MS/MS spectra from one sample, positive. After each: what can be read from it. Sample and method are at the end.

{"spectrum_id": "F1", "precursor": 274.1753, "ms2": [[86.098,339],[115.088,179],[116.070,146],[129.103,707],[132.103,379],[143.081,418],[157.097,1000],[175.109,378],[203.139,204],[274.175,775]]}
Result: Best ion formula, uncertain: C12H24N3O4+. A better scan would help confirm this. Confidence 0.83. Retention 1.9 min.
Assigned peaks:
- m/z 129.103 C6H13N2O+
- m/z 143.081 C6H11N2O2+
- m/z 157.097 C7H13N2O2+
- m/z 203.139 C9H19N2O3+ loss of C3H5NO
- m/z 274.175 precursor
Possible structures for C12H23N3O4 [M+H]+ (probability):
- Ala-Ala-Leu, CC(C)CC(NC(=O)C(C)NC(=O)C(C)N)C(=O)O (0.09)
- Ala-Ala-Ile, CCC(C)C(NC(=O)C(C)NC(=O)C(C)N)C(=O)O (0.08)
- none of these (0.83)

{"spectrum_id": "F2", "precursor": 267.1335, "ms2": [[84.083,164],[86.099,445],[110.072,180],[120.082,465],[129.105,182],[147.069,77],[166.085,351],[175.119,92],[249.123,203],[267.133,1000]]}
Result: Best ion formula, uncertain: C13H19N2O4+. Retention 1.9 min.

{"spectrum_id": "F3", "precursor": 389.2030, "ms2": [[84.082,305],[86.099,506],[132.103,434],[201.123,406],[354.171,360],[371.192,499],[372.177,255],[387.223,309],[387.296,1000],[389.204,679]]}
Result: C16H29N4O7+; most likely C16H28N4O7 as [M+H]+. No structure assigned. Retention 2.0 min.

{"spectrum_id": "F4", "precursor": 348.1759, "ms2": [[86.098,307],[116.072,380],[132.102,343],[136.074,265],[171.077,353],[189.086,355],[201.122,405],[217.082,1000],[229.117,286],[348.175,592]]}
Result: C14H26N3O7+; most likely C14H25N3O7 as [M+H]+. No structure assigned. A better scan would help confirm this. Confidence 0.92. Retention 2.0 min.
Assigned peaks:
- m/z 132.102 C6H14NO2+
- m/z 171.077 C7H11N2O3+
- m/z 217.082 C8H13N2O5+
- m/z 348.175 precursor

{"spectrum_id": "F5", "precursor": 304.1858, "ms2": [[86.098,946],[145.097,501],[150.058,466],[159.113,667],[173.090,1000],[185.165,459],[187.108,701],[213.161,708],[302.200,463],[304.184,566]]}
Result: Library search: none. No formula scored well. By mass alone: 145.097 C6H13N2O2+. Retention 2.0 min.

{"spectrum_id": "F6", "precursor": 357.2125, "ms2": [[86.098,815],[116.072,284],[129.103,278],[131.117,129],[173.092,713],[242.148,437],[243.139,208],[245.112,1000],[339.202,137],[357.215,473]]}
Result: C16H29N4O5+; most likely C16H28N4O5 as [M+H]+. No structure assigned. Retention 2.0 min.

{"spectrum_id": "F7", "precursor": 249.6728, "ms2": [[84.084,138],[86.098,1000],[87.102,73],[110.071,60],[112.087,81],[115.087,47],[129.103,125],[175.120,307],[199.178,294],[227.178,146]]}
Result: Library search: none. No formula scored well. Retention 2.0 min.

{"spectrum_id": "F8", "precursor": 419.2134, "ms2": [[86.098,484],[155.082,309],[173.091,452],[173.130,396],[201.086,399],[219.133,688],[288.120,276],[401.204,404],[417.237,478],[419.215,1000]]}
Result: The ion is C17H31N4O8+. A better scan would help confirm this. Retention 2.0 min.

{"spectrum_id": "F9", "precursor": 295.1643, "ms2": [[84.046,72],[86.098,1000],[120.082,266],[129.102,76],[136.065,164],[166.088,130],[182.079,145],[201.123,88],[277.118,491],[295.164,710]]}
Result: The ion is C15H23N2O4+. A better scan would help confirm this. Much of the strong signal is not assigned to this ion. Retention 2.0 min.

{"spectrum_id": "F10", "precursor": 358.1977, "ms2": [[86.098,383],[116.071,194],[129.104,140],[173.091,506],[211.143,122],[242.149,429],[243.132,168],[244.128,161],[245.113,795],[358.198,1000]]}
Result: Best ion formula, uncertain: C16H28N3O6+. A better scan would help confirm this. Confidence 0.88. Retention 2.0 min.
Assigned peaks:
- m/z 116.071 C5H10NO2+
- m/z 173.091 C7H13N2O3+
- m/z 242.149 C11H20N3O3+
- m/z 245.113 C10H17N2O5+
- m/z 358.198 precursor
Possible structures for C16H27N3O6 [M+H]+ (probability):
- Pro-Glu-Ile, CCC(C)C(NC(=O)C(CCC(=O)O)NC(=O)C1CCCN1)C(=O)O (0.13)
- none of these (0.87)

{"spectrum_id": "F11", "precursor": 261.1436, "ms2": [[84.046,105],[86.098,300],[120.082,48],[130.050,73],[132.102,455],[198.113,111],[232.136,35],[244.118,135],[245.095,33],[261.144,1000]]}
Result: [M+H]+ of C11H20N2O5; a weak lead is gamma-Glutamylleucine, CC(C)CC(NC(=O)CCC(N)C(=O)O)C(=O)O or something close to it. A better scan would help confirm this. Confidence 0.54. Retention 2.1 min.
Assigned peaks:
- m/z 130.050 C5H8NO3+
- m/z 132.102 C6H14NO2+
- m/z 198.113 C10H16NO3+ loss of CH5NO2
- m/z 244.118 C11H18NO5+ loss of NH3
- m/z 261.144 precursor
Possible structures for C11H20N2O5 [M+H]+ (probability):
- gamma-Glutamylleucine, CC(C)CC(NC(=O)CCC(N)C(=O)O)C(=O)O (0.37)
- gamma-Glu-Ile, CCC(C)C(NC(=O)CCC(N)C(=O)O)C(=O)O (0.23)
- 2-[[(4S)-4-amino-4-carboxybutanoyl]amino]hexanoic acid, CCCCC(NC(=O)CCC(N)C(=O)O)C(=O)O (0.07)
- none of these (0.33)

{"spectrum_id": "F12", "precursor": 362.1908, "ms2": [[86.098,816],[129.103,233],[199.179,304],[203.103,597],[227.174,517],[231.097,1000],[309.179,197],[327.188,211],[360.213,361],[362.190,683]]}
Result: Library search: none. No formula scored well. By mass alone: 129.103 C6H13N2O+. Retention 2.1 min.

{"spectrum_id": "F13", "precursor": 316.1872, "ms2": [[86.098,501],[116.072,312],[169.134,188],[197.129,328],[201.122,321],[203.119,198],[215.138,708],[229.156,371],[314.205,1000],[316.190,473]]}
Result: The ion is C14H26N3O5+. A better scan would help confirm this. Retention 2.1 min.

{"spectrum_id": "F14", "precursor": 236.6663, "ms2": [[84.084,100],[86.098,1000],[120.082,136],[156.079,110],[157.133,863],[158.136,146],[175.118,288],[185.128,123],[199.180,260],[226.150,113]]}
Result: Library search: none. No formula scored well. Retention 2.1 min.

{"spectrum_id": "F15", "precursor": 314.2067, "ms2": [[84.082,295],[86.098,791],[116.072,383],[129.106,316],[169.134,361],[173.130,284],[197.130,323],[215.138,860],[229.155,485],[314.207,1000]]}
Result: The ion is C15H28N3O4+. A better scan would help confirm this. Retention 2.1 min.

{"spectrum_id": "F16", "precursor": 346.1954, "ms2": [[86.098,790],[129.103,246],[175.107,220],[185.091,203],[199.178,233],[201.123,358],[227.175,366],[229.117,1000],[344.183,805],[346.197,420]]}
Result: C15H28N3O6+; most likely C15H27N3O6 as [M+H]+. No structure assigned. Retention 2.1 min.

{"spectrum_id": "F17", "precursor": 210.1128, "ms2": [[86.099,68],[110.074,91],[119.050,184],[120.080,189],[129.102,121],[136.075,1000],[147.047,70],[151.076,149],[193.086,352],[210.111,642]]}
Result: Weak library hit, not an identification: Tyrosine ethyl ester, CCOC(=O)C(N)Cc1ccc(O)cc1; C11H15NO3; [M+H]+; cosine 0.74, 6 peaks. Candidate ion formulas, none certain: C11H16NO3+ (score 0.56, explains 36%). The first would be C11H15NO3 as [M+H]+. Assuming C11H16NO3+: peaks explained: 193.086 C11H13O3+, 151.076 C9H11O2+, 136.075 C8H10NO+, 120.080 C8H10N+, 119.050 C8H7O+. Neutral losses: NH3 to 193.086, C3H9NO2 to 119.050. Retention 2.1 min.

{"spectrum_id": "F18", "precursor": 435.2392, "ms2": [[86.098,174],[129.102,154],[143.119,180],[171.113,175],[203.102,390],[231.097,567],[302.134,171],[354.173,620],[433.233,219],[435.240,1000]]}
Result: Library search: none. No formula scored well. By mass alone: 171.113 C8H15N2O2+, 143.119 C7H15N2O+. Retention 2.2 min.

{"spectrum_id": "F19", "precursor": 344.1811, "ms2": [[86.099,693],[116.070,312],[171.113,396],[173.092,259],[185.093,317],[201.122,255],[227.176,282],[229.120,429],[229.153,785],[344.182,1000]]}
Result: Best ion formula, uncertain: C15H26N3O6+. A better scan would help confirm this. Confidence 0.81. Retention 2.2 min.
Assigned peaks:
- m/z 116.070 C5H10NO2+
- m/z 171.113 C8H15N2O2+
- m/z 173.092 C7H13N2O3+
- m/z 185.093 C8H13N2O3+
- m/z 227.176 C12H23N2O2+
- m/z 344.182 precursor

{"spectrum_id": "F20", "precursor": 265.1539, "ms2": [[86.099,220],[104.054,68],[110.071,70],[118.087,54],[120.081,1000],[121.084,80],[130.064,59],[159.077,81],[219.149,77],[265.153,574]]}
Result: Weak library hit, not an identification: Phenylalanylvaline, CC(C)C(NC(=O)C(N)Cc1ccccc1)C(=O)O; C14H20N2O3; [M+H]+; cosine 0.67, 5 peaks. Candidate ion formulas, none certain: C14H21N2O3+ (score 0.64, explains 44%). The first would be C14H20N2O3 as [M+H]+. Assuming C14H21N2O3+: peaks explained: 219.149 C13H19N2O+, 159.077 C6H11N2O3+, 120.081 C8H10N+, 118.087 C5H12NO2+. Retention 2.2 min.

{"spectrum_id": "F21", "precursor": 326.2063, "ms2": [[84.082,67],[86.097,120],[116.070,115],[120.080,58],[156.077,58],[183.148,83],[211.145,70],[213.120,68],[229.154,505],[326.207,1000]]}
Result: C16H28N3O4+; most likely C16H27N3O4 as [M+H]+. No structure assigned. A better scan would help confirm this. Confidence 0.91. Retention 2.2 min.
Assigned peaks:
- m/z 84.082 C5H10N+
- m/z 86.097 C5H12N+
- m/z 116.070 C5H10NO2+
- m/z 120.080 C8H10N+
- m/z 156.077 C6H10N3O2+
- m/z 211.145 C11H19N2O2+
- m/z 229.154 C11H21N2O3+ loss of C5H7NO
- m/z 326.207 precursor
Possible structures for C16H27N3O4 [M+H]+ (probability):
- Pro-Pro-Ile, CCC(C)C(NC(=O)C1CCCN1C(=O)C1CCCN1)C(=O)O (0.08)
- Pro-Ile-Pro, CCC(C)C(NC(=O)C1CCCN1)C(=O)N1CCCC1C(=O)O (0.03)
- none of these (0.89)

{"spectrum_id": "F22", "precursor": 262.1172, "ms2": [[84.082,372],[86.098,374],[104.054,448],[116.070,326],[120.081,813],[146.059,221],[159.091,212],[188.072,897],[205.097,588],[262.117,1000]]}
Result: Best ion formula, uncertain: C13H16N3O3+. Retention 2.2 min.

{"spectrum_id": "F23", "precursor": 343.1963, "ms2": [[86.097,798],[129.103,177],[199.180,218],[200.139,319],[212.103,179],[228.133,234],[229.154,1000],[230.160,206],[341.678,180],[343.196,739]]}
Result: C15H27N4O5+; most likely C15H26N4O5 as [M+H]+. No structure assigned. A better scan would help confirm this. Confidence 0.78. Retention 2.2 min.
Assigned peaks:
- m/z 86.097 C5H12N+
- m/z 129.103 C6H13N2O+
- m/z 199.180 C11H23N2O+
- m/z 200.139 C9H18N3O2+
- m/z 212.103 C9H14N3O3+
- m/z 229.154 C11H21N2O3+
- m/z 343.196 precursor

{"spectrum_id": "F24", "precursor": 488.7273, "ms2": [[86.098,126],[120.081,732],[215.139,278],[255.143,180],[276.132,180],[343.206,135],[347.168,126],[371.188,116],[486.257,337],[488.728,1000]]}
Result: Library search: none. No formula scored well. By mass alone: 120.081 C8H10N+. Commonly read as 120.081 (phenylalanine immonium), though other structures fit. Retention 2.2 min.

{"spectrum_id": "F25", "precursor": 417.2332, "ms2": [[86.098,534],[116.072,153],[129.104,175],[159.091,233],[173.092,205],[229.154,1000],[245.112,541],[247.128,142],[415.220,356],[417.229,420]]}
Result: Best ion formula, uncertain: C18H33N4O7+. A better scan would help confirm this. Retention 2.2 min.

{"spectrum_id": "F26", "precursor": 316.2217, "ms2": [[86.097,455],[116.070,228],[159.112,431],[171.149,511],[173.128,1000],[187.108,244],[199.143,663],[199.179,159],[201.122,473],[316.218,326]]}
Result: C15H30N3O4+; most likely C15H29N3O4 as [M+H]+. No structure assigned. Confidence 0.77. Retention 2.3 min.
Assigned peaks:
- m/z 86.097 C5H12N+
- m/z 116.070 C5H10NO2+
- m/z 159.112 C7H15N2O2+
- m/z 171.149 C9H19N2O+
- m/z 173.128 C8H17N2O2+
- m/z 187.108 C8H15N2O3+
- m/z 199.143 C10H19N2O2+

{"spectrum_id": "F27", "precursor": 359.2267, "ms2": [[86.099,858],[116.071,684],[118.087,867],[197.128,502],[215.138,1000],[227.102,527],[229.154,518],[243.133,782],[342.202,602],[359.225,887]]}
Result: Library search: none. No formula scored well. By mass alone: 118.087 C5H12NO2+. Retention 2.3 min.

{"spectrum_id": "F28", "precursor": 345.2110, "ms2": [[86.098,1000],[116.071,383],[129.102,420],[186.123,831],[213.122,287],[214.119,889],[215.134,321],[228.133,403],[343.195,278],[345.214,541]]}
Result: Best ion formula, uncertain: C15H29N4O5+. A better scan would help confirm this. Retention 2.3 min.

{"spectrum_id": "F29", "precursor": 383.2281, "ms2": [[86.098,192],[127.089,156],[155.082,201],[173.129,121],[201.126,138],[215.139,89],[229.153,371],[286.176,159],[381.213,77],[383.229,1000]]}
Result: C18H31N4O5+; most likely C18H30N4O5 as [M+H]+. No structure assigned. Confidence 0.95. Retention 2.3 min.
Assigned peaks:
- m/z 155.082 C7H11N2O2+
- m/z 173.129 C8H17N2O2+
- m/z 201.126 C12H15N3+•
- m/z 215.139 C10H19N2O3+
- m/z 286.176 C13H24N3O4+ loss of C5H7NO
- m/z 383.229 precursor

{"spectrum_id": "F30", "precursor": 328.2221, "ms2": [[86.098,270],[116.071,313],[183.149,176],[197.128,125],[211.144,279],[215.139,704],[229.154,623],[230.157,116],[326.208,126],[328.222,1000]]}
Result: [M+H]+ of C16H29N3O4; a weak lead is Ile-Pro-Val, CCC(C)C(N)C(=O)N1CCCC1C(=O)NC(C(=O)O)C(C)C or something close to it. Confidence 0.51. Retention 2.4 min.
Assigned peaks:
- m/z 116.071 C5H10NO2+
- m/z 183.149 C10H19N2O+
- m/z 197.128 C10H17N2O2+
- m/z 211.144 C11H19N2O2+
- m/z 215.139 C10H19N2O3+
- m/z 229.154 C11H21N2O3+ loss of C5H9NO
- m/z 328.222 precursor
Possible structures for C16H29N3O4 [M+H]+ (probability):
- Ile-Pro-Val, CCC(C)C(N)C(=O)N1CCCC1C(=O)NC(C(=O)O)C(C)C (0.14)
- Leu-Pro-Val, CC(C)CC(N)C(=O)N1CCCC1C(=O)NC(C(=O)O)C(C)C (0.06)
- Leu-Val-Pro, CC(C)CC(N)C(=O)NC(C(=O)N1CCCC1C(=O)O)C(C)C (0.03)
- none of these (0.77)

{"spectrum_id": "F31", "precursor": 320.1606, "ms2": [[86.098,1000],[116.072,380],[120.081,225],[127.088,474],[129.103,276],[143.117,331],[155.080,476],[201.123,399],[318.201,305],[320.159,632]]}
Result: The ion is C16H22N3O4+. A better scan would help confirm this. Retention 2.4 min.

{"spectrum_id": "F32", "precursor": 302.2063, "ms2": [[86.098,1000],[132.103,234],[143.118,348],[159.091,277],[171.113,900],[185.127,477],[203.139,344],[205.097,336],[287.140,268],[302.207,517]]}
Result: C14H28N3O4+; most likely C14H27N3O4 as [M+H]+. No structure assigned. A better scan would help confirm this. Confidence 0.88. Retention 2.4 min.
Assigned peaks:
- m/z 132.103 C6H14NO2+
- m/z 143.118 C7H15N2O+
- m/z 159.091 C10H11N2+
- m/z 171.113 C8H15N2O2+
- m/z 203.139 C9H19N2O3+ loss of C5H9NO
- m/z 302.207 precursor
Possible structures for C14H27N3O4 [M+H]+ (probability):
- Ala-Leu-Val, CC(C)CC(NC(=O)C(C)N)C(=O)NC(C(=O)O)C(C)C (0.15)
- Ala-Ile-Val, CCC(C)C(NC(=O)C(C)N)C(=O)NC(C(=O)O)C(C)C (0.08)
- Ala-Val-Leu, CC(C)CC(NC(=O)C(NC(=O)C(C)N)C(C)C)C(=O)O (0.03)
- none of these (0.74)

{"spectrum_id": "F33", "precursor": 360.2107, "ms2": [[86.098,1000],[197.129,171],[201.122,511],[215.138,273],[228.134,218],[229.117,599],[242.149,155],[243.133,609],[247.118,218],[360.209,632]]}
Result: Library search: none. No formula scored well. Retention 2.4 min.

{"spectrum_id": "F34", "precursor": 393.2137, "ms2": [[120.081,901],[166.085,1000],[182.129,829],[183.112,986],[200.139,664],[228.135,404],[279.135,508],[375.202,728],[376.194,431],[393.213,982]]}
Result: C19H29N4O5+; most likely C19H28N4O5 as [M+H]+. No structure assigned. A better scan would help confirm this. Confidence 0.73. Retention 2.5 min.
Assigned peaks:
- m/z 120.081 C8H10N+
- m/z 166.085 C7H10N4O+•
- m/z 182.129 C9H16N3O+
- m/z 200.139 C9H18N3O2+
- m/z 228.135 C10H18N3O3+
- m/z 279.135 C14H19N2O4+
- m/z 375.202 C19H27N4O4+ loss of H2O
- m/z 393.213 precursor
Possible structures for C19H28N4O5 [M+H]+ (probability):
- Gln-Val-Phe, CC(C)C(NC(=O)C(N)CCC(N)=O)C(=O)NC(Cc1ccccc1)C(=O)O (0.09)
- Asn-Ile-Phe, CCC(C)C(NC(=O)C(N)CC(N)=O)C(=O)NC(Cc1ccccc1)C(=O)O (0.07)
- Leu-Asn-Phe, CC(C)CC(N)C(=O)NC(CC(N)=O)C(=O)NC(Cc1ccccc1)C(=O)O (0.05)
- Ile-Asn-Phe, CCC(C)C(N)C(=O)NC(CC(N)=O)C(=O)NC(Cc1ccccc1)C(=O)O (0.04)
- none of these (0.75)

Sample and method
Organism: Mus musculus
Acquired on: maXis
Preparation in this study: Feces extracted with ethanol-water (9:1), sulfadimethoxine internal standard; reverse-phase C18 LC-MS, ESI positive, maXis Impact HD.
Run details: health: SI, NASH, obese; strain: C57Bl/6; treatment: high-fat diet; material: feces; antibiotics: none; method: reverse phase C18, ESI positive, maXis Impact HD; time: 11 months; extract: ethanol-water (9:1)
Title: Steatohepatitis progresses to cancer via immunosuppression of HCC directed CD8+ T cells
